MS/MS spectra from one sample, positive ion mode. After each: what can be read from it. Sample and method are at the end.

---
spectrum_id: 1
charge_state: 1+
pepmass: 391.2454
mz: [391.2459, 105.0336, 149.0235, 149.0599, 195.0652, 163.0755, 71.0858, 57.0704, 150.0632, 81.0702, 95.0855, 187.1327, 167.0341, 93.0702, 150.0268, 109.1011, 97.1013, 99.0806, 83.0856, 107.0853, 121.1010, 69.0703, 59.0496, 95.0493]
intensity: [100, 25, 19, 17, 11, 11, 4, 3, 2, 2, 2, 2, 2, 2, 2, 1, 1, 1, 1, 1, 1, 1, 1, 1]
Likely formula C21H36O5 ([M+Na]+, ion C21H36NaO5+). A better scan would help confirm this. tR 4.0 min.

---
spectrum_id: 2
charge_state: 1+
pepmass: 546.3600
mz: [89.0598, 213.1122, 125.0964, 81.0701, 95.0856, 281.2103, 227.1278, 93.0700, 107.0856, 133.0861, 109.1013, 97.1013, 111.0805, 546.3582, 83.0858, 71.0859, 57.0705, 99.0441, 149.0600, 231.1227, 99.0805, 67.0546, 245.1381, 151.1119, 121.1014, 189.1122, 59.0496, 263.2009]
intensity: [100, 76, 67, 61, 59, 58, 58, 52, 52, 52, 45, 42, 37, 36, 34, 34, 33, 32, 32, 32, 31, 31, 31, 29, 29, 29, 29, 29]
Fragments with one fitting formula: 125.0964 C8H13O+, 109.1013 C8H13+, 107.0856 C8H11+, 97.1013 C7H13+, 95.0856 C7H11+, 93.0700 C7H9+, 89.0598 C4H9O2+, 81.0701 C6H9+. Often a marker: 89.0598 (polyethylene glycol unit); isomers are possible. No formula scored well. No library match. tR 4.0 min.

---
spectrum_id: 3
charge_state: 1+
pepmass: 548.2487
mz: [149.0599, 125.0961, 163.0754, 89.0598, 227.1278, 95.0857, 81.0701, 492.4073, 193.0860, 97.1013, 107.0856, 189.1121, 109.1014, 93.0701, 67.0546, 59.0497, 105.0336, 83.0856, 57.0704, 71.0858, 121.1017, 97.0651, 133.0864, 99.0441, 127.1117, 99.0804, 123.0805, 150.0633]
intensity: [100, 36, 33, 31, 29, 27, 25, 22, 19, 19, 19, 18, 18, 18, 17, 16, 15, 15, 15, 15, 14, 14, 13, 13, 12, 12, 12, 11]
Peaks explained: 163.0754 C10H11O2+, 149.0599 C9H9O2+, 125.0961 C8H13O+, 89.0598 C4H9O2+. Tentative composition C28H38NO10+. tR 3.9 min.
Candidates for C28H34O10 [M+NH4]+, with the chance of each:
0.30 bis[2-(2-benzoyloxyethoxy)ethyl] hexanedioate, O=C(CCCCC(=O)OCCOCCOC(=O)c1ccccc1)OCCOCCOC(=O)c1ccccc1
0.70 something else

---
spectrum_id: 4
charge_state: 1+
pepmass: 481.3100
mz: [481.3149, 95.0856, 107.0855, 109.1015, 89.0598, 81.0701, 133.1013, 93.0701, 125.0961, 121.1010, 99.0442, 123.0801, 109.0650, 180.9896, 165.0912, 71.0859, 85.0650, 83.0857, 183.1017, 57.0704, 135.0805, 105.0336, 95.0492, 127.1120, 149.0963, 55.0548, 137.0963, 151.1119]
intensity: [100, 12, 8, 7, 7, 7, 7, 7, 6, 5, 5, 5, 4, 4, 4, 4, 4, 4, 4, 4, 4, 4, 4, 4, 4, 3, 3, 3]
Fragments with one fitting formula: 133.1013 C10H13+, 121.1010 C9H13+, 109.1015 C8H13+, 107.0855 C8H11+, 95.0856 C7H11+, 93.0701 C7H9+, 89.0598 C4H9O2+, 81.0701 C6H9+. Often a marker: 89.0598 (polyethylene glycol unit); isomers are possible. No formula scored well. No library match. tR 4.0 min.

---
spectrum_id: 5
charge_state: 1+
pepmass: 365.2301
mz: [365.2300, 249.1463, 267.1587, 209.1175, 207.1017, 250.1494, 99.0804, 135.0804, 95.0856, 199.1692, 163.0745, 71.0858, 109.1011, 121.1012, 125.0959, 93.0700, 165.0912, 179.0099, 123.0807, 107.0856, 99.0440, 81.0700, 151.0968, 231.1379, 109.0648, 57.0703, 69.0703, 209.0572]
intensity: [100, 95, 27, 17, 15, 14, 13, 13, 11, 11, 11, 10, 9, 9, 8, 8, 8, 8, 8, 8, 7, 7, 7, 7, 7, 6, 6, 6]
Tentative composition C21H33O5+. A better scan would help confirm this. tR 4.0 min.

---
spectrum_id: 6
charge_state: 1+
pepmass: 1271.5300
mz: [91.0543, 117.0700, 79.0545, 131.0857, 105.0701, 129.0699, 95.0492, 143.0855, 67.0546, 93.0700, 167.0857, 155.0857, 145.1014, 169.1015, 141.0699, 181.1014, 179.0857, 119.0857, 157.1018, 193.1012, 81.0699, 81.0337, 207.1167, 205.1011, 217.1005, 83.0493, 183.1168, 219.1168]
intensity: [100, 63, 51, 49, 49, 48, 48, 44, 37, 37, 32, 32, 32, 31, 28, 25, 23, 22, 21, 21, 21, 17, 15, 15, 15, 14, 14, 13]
Fragments with one fitting formula: 143.0855 C11H11+, 131.0857 C10H11+, 129.0699 C10H9+, 117.0700 C9H9+, 105.0701 C8H9+, 91.0543 C7H7+, 79.0545 C6H7+, 67.0546 C5H7+. Often a marker: 91.0543 (benzyl or tropylium); isomers are possible. No formula scored well. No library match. tR 4.0 min.

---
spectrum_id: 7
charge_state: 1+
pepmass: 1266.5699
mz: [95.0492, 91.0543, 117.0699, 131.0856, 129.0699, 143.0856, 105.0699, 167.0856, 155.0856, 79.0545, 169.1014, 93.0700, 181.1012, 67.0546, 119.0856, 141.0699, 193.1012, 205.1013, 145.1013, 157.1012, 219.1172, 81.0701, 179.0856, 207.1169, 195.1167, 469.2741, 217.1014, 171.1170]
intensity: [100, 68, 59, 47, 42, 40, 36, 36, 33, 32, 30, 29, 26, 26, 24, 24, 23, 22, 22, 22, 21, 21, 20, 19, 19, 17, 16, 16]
Fragments with one fitting formula: 155.0856 C12H11+, 143.0856 C11H11+, 131.0856 C10H11+, 129.0699 C10H9+, 117.0699 C9H9+, 105.0699 C8H9+, 91.0543 C7H7+, 79.0545 C6H7+. Often a marker: 91.0543 (benzyl or tropylium); isomers are possible. No formula scored well. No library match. tR 4.0 min.

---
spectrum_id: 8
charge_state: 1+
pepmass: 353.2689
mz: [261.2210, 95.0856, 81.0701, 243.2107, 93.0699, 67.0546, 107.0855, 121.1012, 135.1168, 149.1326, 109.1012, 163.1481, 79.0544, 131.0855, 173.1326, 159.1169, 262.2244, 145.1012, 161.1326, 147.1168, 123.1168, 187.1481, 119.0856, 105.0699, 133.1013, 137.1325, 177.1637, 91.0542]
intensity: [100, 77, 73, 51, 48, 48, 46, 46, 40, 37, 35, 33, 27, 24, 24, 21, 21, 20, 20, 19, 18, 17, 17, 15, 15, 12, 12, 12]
Fragment formulas: 261.2210 C18H29O+, 243.2107 C18H27+, 95.0856 C7H11+, 81.0701 C6H9+. Tentatively the lipid MG 18:3 (C21H36O4, [M+H]+). tR 3.9 min.

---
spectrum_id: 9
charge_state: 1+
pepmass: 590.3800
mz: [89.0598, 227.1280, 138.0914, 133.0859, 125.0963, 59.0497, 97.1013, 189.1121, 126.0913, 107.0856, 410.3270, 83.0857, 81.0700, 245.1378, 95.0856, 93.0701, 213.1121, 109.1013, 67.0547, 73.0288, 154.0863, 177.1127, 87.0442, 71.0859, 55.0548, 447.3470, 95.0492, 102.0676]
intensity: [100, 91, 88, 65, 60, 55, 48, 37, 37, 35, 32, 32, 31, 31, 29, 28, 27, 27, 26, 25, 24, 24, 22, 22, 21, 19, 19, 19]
Fragments with one fitting formula: 107.0856 C8H11+, 97.1013 C7H13+, 95.0856 C7H11+, 93.0701 C7H9+, 89.0598 C4H9O2+, 83.0857 C6H11+, 81.0700 C6H9+, 59.0497 C3H7O+. Often a marker: 89.0598 (polyethylene glycol unit); isomers are possible. Formula candidates: C30H57NO8P+ 0.17; C32H52N3O7+ 0.08. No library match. tR 3.9 min.

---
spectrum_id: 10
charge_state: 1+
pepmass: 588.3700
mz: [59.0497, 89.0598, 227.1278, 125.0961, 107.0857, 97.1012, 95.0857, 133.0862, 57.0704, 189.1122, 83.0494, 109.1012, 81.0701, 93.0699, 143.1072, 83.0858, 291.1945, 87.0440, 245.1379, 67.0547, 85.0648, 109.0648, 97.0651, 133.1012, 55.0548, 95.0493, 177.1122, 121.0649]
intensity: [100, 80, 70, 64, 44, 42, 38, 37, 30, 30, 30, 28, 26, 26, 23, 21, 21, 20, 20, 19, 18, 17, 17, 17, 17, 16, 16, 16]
Assigned ions: 227.1278 C12H19O4+, 125.0961 C8H13O+, 107.0857 C8H11+, 97.1012 C7H13+, 89.0598 C4H9O2+, 59.0497 C3H7O+. Likely formula C30H50O10 ([M+NH4]+, ion C30H54NO10+). tR 4.0 min.

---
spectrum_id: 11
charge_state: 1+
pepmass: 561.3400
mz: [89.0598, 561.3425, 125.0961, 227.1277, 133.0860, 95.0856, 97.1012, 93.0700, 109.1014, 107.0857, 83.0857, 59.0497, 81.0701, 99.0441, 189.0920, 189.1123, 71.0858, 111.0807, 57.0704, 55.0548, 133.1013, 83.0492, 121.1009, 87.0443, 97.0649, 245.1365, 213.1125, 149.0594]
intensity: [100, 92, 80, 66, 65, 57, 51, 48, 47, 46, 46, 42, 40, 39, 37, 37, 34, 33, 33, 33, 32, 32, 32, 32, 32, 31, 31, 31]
Likely formula C30H50O8 ([M+Na]+, ion C30H50NaO8+). A better scan would help confirm this. tR 4.0 min.

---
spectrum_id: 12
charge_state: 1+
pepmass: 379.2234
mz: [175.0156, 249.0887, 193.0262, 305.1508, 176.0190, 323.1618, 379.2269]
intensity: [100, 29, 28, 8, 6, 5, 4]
Formula candidates: C18H36O6P+ 0.39. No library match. tR 4.0 min.

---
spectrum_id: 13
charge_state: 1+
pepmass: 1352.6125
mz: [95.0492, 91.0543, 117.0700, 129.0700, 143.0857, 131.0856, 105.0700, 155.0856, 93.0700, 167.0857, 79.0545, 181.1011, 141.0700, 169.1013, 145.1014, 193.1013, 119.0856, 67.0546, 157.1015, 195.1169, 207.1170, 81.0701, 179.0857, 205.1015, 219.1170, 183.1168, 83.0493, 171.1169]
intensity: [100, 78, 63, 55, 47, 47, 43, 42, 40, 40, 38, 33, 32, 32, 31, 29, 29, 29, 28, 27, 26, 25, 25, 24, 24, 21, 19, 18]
Fragments with one fitting formula: 155.0856 C12H11+, 143.0857 C11H11+, 131.0856 C10H11+, 129.0700 C10H9+, 117.0700 C9H9+, 105.0700 C8H9+, 93.0700 C7H9+, 91.0543 C7H7+. Often a marker: 91.0543 (benzyl or tropylium); isomers are possible. No formula scored well. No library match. tR 4.0 min.

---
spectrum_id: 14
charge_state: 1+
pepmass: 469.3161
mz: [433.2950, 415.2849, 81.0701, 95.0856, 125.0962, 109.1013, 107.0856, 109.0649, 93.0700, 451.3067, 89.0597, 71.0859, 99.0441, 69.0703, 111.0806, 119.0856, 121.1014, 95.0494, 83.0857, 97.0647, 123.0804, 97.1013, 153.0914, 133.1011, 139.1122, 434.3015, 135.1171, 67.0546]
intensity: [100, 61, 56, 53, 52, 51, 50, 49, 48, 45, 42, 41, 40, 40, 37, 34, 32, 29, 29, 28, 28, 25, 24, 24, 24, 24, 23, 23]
Neutral losses: H2O to 451.3067, 2 H2O to 433.2950, 3 H2O to 415.2849. Tentative composition C23H49O7S+. A better scan would help confirm this. tR 3.9 min.
Candidates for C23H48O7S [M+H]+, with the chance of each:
0.26 OCCOCCOCCOCCOCCOCCOCCCCCCCCCCCS
0.03 CCCCCCCCCCC(S)OCCOCCOCCOCCOCCOCCO
0.71 something else

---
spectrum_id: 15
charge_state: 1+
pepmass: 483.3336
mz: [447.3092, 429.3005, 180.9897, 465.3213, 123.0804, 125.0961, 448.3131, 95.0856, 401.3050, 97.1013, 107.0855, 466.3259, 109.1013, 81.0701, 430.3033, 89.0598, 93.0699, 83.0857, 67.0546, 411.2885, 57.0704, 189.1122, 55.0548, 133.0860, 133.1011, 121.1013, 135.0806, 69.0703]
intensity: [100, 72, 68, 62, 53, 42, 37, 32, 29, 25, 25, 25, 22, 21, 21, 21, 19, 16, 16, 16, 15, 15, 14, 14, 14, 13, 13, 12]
Neutral losses: H2O to 465.3213, 3 H2O to 429.3005. Tentative composition C27H47O7+. A better scan would help confirm this. tR 4.0 min.

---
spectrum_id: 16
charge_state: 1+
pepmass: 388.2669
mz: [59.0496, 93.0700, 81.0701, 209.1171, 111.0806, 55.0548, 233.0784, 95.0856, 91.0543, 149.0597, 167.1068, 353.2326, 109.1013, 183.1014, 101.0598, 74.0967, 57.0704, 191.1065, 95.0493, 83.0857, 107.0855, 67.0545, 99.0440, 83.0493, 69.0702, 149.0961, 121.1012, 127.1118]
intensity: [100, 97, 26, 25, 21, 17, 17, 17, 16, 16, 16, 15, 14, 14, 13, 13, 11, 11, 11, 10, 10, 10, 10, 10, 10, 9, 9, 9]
Main product ions: 93.0700 C7H9+, 81.0701 C6H9+, 59.0496 C3H7O+. Likely formula C20H34O6 ([M+NH4]+, ion C20H38NO6+). tR 4.0 min.

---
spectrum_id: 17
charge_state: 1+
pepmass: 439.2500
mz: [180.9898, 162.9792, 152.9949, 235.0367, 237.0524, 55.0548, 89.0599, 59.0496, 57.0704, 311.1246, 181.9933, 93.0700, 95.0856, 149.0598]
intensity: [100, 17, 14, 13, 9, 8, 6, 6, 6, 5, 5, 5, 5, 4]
Fragments with one fitting formula: 89.0599 C4H9O2+, 59.0496 C3H7O+, 57.0704 C4H9+, 55.0548 C4H7+. No formula scored well. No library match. tR 4.0 min.

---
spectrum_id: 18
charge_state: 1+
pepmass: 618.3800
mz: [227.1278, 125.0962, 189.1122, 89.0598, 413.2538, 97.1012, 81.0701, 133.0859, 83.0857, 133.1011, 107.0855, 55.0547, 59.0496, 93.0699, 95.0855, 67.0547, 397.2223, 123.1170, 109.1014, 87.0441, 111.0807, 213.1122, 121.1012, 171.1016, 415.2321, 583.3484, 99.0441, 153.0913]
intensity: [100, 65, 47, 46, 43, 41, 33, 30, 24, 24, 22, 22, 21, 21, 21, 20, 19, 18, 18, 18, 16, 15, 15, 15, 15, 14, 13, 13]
Assigned ions: 413.2538 C22H37O7+, 227.1278 C12H19O4+, 189.1122 C9H17O4+, 125.0962 C8H13O+, 97.1012 C7H13+, 89.0598 C4H9O2+. Tentative composition C31H56NO11+. tR 3.9 min.

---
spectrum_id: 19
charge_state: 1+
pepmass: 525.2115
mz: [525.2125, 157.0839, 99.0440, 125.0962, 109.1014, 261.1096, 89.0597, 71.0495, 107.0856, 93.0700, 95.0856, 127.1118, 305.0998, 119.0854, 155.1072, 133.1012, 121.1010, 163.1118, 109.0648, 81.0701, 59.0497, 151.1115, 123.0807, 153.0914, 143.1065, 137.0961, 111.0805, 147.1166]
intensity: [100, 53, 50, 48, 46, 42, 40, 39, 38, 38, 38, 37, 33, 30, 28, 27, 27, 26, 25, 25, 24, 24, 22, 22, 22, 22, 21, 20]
Likely formula C27H34O9 ([M+Na]+, ion C27H34NaO9+). A better scan would help confirm this. tR 4.0 min.

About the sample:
Sample origin: Homo sapiens
MS platform: Q Exactive
Extract: ethanol-water (9:1)
Method: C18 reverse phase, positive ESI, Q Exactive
Material: arm skin swab
Time: day 7
Accession: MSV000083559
